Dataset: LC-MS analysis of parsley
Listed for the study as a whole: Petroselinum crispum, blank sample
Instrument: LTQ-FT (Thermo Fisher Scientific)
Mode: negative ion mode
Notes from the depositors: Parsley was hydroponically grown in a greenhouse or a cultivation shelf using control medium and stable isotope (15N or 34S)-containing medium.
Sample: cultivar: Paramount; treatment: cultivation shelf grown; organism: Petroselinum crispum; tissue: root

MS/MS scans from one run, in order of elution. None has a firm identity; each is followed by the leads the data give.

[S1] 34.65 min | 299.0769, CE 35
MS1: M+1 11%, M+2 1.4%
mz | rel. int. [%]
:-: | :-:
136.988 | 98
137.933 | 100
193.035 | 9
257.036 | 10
Best ion formula, uncertain: C13H15O8-. May be an in-source fragment. Much of the strong signal is not assigned to this ion.

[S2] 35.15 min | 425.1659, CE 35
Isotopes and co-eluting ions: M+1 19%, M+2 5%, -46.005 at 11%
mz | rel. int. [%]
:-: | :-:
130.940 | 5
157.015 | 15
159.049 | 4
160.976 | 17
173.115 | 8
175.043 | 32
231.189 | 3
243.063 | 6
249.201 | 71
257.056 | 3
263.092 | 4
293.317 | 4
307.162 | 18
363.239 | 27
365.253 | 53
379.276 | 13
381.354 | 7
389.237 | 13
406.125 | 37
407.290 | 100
Best ion formula, uncertain: C17H29O12-. This scan alone may not settle the call. Much of the strong signal is not assigned to this ion.

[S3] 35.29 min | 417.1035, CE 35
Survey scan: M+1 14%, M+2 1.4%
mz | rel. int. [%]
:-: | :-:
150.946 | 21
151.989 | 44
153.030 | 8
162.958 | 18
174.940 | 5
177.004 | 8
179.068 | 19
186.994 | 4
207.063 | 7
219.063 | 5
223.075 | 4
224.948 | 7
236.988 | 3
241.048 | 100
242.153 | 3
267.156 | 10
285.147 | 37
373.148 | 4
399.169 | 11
Ranked ion formulas (unconfirmed): C13H27N2O7P2S- (score 0.17, explains 81%).

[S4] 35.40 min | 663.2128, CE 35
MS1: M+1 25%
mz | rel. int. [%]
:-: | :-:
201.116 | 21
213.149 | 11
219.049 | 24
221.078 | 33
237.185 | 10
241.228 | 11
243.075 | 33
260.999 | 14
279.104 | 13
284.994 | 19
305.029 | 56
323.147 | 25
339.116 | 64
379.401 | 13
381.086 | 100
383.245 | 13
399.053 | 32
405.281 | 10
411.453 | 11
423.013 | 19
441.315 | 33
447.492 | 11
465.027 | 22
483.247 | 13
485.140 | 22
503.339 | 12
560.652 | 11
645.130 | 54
Ranked ion formulas (unconfirmed): C22H40N4O17P- (score 0.51, explains 84%). If right, neutral C22H41N4O17P, [M-H]-. If C22H40N4O17P-: fragment formulas: 323.147 C12H23N2O8-, 279.104 C18H15O3-, 243.075 C6H16N2O6P-, 241.228 C14H29N2O-, 221.078 C7H13N2O6-.

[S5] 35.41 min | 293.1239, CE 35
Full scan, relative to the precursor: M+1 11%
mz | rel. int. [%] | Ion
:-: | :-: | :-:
101.010 | 5 | 
113.001 | 5 | 
118.977 | 5 | 
128.010 | 6 | 
130.998 | 100 | C4H3O5-
173.131 | 6 | 
178.982 | 3 | 
275.169 | 9 | 
The ion is C12H21O8-. This scan alone may not settle the call. (p = 0.95)

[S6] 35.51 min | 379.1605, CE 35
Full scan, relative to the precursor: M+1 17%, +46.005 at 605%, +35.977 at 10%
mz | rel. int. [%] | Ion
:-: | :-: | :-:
113.025 | 8 | C5H5O3-
124.885 | 5 | 
131.003 | 23 | 
142.944 | 8 | 
148.974 | 100 | C3HO7-
179.000 | 14 | 
191.117 | 23 | 
214.992 | 3 | 
217.007 | 8 | 
220.939 | 10 | 
247.121 | 8 | 
250.889 | 16 | 
293.261 | 11 | 
311.033 | 7 | 
319.343 | 5 | 
343.284 | 5 | 
361.248 | 7 | 
Best ion formula, uncertain: C16H27O10-. (p = 0.57)

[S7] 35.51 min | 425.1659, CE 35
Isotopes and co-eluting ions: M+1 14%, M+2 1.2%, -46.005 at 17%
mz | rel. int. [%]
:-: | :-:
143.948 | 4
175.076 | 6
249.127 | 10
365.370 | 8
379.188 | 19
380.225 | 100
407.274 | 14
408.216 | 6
Best ion formula, uncertain: C17H29O12-. This scan alone may not settle the call. Much of the strong signal is not assigned to this ion.

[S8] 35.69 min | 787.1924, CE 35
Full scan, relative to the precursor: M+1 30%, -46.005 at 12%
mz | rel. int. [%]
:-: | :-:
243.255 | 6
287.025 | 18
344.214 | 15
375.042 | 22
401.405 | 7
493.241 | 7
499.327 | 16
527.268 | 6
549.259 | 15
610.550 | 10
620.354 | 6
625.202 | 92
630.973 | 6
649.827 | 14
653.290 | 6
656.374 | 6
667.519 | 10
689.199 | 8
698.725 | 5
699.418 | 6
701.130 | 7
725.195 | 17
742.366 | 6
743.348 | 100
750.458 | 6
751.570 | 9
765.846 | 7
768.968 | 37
Best ion formula, uncertain: C33H39O22-. Much of the strong signal is not assigned to this ion.

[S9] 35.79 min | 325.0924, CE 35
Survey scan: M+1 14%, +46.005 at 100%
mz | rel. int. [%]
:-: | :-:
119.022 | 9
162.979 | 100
Best ion formula, uncertain: C15H17O8-. This scan alone may not settle the call. Much of the strong signal is not assigned to this ion.

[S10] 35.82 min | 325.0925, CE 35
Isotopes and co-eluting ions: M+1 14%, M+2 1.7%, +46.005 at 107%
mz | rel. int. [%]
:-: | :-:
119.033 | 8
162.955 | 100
Best ion formula, uncertain: C15H17O8-. This scan alone may not settle the call. Much of the strong signal is not assigned to this ion.

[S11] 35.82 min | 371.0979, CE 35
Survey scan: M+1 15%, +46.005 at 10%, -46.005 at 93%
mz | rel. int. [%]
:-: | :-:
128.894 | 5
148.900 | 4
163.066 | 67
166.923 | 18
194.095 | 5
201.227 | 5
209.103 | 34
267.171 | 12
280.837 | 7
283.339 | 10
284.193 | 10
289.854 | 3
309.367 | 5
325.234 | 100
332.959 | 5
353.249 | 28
Best ion formula, uncertain: C16H19O10-. Much of the strong signal is not assigned to this ion.

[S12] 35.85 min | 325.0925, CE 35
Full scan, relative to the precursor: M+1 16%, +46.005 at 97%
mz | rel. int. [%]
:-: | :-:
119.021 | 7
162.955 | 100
Best ion formula, uncertain: C15H17O8-. This scan alone may not settle the call. Much of the strong signal is not assigned to this ion.

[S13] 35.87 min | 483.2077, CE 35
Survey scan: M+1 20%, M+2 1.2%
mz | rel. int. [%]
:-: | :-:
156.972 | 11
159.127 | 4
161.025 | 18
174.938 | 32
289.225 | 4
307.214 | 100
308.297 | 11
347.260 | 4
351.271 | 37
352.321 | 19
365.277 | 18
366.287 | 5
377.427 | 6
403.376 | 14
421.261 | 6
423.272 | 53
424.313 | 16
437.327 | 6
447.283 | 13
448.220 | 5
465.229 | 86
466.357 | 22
Best ion formula, uncertain: C20H35O13-. This scan alone may not settle the call. Much of the strong signal is not assigned to this ion.

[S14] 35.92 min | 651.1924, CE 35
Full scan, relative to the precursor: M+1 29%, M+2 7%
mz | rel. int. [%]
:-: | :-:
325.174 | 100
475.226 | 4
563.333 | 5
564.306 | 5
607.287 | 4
Best ion formula, uncertain: C30H35O16-. This scan alone may not settle the call. Much of the strong signal is not assigned to this ion.

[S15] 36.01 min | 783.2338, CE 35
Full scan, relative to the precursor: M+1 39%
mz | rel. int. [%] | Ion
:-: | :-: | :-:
457.259 | 100 | C27H37O6-
474.909 | 3 | 
492.513 | 4 | 
511.095 | 4 | 
608.561 | 3 | 
693.726 | 8 | 
703.368 | 5 | 
720.765 | 5 | 
735.314 | 3 | 
737.065 | 9 | 
739.358 | 12 | 
747.029 | 4 | 
765.504 | 22 | 
766.653 | 4 | 
Best ion formula, uncertain: C35H43O20-. (p = 0.54)

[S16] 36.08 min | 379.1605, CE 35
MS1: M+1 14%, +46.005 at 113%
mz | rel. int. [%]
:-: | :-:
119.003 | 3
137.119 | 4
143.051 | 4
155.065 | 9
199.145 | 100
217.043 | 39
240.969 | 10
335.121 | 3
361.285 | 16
Best ion formula, uncertain: C16H27O10-. Another ion of the same compound would help confirm this. Much of the strong signal is not assigned to this ion.

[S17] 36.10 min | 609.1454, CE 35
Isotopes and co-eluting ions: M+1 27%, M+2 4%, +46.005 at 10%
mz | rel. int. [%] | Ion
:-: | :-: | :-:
285.114 | 16 | C17H17O4-
447.147 | 100 | 
489.191 | 12 | 
Best ion formula, uncertain: C27H29O16-. (p = 0.82).
Possible structures for C27H30O16 [M-H]- (probability): 45% RUTIN, CC1OC(OCC2OC(Oc3c(-c4ccc(O)c(O)c4)oc4cc(O)cc(O)c4c3=O)C(O)C(O)C2O)C(O)C(O)C1O; 4% Cyanidin-3,5-di-O-glucoside, [O-]c1cc(-c2[o+]c3cc(O)cc(OC4OC(CO)C(O)C(O)C4O)c3cc2OC2OC(CO)C(O)C(O)C2O)ccc1O; 51% other

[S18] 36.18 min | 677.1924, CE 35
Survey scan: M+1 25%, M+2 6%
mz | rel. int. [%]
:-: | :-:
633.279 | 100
Best ion formula, uncertain: C28H37O19-. This scan alone may not settle the call. Much of the strong signal is not assigned to this ion.

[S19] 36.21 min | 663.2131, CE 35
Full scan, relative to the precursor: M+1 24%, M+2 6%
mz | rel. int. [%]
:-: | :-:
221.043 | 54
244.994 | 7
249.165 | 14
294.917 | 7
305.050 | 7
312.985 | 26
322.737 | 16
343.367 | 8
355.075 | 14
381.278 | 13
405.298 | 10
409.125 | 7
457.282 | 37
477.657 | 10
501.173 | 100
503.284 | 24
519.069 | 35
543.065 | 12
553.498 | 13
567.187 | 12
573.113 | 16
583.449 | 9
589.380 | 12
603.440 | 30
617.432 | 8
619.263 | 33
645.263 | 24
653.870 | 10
Best ion formula, uncertain: C28H39O18-. This scan alone may not settle the call. Much of the strong signal is not assigned to this ion.
